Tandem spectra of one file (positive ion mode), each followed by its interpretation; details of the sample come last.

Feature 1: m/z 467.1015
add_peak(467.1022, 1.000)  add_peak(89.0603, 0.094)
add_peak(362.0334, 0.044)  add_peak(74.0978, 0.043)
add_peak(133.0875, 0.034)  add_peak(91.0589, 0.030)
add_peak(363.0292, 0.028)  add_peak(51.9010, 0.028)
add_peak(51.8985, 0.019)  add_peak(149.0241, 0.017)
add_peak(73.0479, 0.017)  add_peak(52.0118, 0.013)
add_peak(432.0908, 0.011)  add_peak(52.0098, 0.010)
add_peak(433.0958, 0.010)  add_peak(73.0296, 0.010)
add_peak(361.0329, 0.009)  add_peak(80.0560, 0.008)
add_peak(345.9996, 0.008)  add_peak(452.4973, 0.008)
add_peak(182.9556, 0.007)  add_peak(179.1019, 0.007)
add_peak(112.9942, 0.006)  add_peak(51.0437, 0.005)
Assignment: Fragments with one fitting formula: 89.0603 C4H9O2+, 74.0978 C4H12N+, 73.0296 C3H5O2+. Possible markers: 89.0603 (polyethylene glycol unit). It comes off at 0.5 min.

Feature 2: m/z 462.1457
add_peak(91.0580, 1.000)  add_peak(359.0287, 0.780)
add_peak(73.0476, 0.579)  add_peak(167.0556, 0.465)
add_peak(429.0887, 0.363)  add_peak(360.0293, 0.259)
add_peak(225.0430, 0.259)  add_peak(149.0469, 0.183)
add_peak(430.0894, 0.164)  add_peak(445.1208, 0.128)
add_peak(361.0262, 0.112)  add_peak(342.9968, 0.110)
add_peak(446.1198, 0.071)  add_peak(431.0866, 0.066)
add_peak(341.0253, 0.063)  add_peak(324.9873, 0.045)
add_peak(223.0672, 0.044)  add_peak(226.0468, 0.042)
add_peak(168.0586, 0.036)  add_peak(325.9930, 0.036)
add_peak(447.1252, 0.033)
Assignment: Likely siloxane background ion. It comes off at 0.6 min.

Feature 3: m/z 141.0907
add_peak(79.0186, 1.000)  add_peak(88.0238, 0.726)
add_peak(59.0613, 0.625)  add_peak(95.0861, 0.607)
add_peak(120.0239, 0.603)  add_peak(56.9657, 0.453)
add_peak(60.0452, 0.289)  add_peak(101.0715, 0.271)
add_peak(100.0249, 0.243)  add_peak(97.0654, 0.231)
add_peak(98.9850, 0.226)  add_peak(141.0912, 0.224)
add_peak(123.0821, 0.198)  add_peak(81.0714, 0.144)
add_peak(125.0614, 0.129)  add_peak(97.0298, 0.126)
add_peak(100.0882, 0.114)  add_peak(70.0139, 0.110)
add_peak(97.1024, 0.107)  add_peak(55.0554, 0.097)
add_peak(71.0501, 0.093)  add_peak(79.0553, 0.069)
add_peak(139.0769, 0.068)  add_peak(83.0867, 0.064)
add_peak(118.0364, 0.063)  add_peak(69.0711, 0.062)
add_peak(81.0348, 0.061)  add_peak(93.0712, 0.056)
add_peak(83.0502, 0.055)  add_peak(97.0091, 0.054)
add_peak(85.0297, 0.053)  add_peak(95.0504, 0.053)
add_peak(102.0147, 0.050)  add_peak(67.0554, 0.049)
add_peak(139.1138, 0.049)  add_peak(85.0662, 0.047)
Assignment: Composition C8H13O2+; not identified further. Much of the strong signal is not assigned to this ion. It comes off at 0.6 min.

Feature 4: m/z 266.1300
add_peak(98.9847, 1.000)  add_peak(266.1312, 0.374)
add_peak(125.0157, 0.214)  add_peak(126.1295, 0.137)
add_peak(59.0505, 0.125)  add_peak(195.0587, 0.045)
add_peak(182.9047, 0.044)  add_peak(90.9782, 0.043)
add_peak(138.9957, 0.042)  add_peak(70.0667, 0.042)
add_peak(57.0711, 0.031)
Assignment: Composition C15H21ClNO+; not identified further. Much of the strong signal is not assigned to this ion. It comes off at 0.6 min.

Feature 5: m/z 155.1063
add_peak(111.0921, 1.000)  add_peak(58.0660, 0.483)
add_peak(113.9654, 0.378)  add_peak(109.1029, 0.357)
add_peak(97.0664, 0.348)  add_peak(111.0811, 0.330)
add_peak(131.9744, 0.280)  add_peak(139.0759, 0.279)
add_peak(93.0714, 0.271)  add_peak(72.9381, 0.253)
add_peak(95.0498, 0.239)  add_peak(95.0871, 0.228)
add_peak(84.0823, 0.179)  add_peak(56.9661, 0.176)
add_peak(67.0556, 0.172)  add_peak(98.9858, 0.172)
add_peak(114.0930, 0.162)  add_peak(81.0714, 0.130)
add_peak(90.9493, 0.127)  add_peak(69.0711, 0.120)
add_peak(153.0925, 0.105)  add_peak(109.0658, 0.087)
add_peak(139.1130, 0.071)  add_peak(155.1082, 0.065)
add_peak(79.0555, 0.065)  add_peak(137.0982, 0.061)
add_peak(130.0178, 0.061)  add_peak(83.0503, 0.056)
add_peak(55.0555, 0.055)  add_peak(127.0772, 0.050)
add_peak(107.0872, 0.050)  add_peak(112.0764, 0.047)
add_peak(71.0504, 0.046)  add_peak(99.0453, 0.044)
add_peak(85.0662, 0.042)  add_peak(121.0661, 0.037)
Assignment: Fragments with one fitting formula: 114.0930 C6H12NO+, 111.0921 C6H11N2+, 97.0664 C6H9O+, 95.0871 C7H11+, 93.0714 C7H9+, 84.0823 C5H10N+, 81.0714 C6H9+, 79.0555 C6H7+, 69.0711 C5H9+, 67.0556 C5H7+, 55.0555 C4H7+. Possible markers: 84.0823 (lysine or pipecolate immonium). It comes off at 0.6 min.

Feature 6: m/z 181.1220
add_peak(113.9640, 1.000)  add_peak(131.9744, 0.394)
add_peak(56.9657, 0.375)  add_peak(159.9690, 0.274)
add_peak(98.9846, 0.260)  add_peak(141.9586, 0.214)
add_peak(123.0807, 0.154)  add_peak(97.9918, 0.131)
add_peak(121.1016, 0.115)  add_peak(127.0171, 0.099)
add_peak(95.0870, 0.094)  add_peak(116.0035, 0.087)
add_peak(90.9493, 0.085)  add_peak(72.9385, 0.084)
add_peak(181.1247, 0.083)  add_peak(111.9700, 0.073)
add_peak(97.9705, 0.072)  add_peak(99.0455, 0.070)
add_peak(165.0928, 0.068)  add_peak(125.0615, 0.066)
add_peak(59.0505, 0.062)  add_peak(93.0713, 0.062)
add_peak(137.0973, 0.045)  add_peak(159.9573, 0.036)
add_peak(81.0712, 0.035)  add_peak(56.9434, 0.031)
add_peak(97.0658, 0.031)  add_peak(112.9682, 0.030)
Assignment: Likely formula C11H16O2 ([M+H]+, ion C11H17O2+). Much of the strong signal is not assigned to this ion. It comes off at 0.7 min.

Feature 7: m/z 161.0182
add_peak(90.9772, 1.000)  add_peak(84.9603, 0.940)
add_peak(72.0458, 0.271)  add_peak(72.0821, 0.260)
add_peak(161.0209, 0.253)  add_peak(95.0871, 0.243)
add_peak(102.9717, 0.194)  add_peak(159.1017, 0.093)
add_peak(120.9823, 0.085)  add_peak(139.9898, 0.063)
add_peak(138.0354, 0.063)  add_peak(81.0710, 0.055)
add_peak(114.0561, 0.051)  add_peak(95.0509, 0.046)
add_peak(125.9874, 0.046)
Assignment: No annotation. It comes off at 0.8 min.

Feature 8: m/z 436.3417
add_peak(149.0235, 1.000)(C8H5O3+)  add_peak(71.0868, 0.110)(C5H11+)
add_peak(57.0711, 0.104)(C4H9+)  add_peak(167.0353, 0.082)(C8H7O4+)
add_peak(369.1030, 0.076)  add_peak(112.0034, 0.069)
add_peak(207.1824, 0.067)  add_peak(337.6793, 0.063)
add_peak(286.0768, 0.062)  add_peak(52.0632, 0.050)
Assignment: Likely formula C26H42O4 ([M+NH4]+, ion C26H46NO4+). Likely class: Benzene and substituted derivatives. It comes off at 0.9 min.
Structure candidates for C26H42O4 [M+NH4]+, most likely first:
  Dinonyl phthalate, CCCCCCCCCOC(=O)c1ccccc1C(=O)OCCCCCCCCC 0.11
  Octyl decyl phthalate, CCCCCCCCCCOC(=O)c1ccccc1C(=O)OCCCCCCCC 0.05
  1-O-heptyl 2-O-undecyl benzene-1,2-dicarboxylate, CCCCCCCCCCCOC(=O)c1ccccc1C(=O)OCCCCCCC 0.04
  bis(2-ethylheptyl) benzene-1,2-dicarboxylate, CCCCCC(CC)COC(=O)c1ccccc1C(=O)OCC(CC)CCCCC 0.03
  none of these 0.77

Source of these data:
Study organism: Law enforcement seizures, Powder
Preparation in this study: Powders dissolved in methanol (1 mg/mL), diluted 1000-fold (about 1 mg/L). LC-HRMS in positive mode on Q Exactive (data-dependent acquisition) and Xevo G2-S QTOF (data-independent acquisition).
Extract: methanol
Material: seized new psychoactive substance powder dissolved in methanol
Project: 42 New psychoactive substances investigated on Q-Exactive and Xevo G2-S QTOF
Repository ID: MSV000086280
